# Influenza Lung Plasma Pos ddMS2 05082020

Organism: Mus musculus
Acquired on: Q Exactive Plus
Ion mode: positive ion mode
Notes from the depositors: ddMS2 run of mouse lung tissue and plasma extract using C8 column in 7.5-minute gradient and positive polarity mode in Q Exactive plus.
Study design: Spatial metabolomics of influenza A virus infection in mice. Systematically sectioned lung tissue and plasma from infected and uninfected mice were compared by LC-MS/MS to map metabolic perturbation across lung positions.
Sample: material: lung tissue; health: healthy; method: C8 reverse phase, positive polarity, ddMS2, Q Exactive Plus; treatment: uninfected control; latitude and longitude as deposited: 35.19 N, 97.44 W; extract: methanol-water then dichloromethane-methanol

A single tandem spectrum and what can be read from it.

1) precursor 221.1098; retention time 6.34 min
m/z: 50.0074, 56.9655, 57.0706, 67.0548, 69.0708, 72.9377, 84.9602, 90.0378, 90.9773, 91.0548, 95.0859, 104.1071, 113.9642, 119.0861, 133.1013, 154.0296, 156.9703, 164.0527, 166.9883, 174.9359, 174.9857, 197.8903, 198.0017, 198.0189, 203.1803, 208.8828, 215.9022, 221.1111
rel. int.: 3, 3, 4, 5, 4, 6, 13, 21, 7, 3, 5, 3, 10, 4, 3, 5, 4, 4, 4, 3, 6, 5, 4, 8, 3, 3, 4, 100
[M+H]+ of C12H16N2S, probably Xylazine, Cc1cccc(C)c1NC1=NCCCS1.
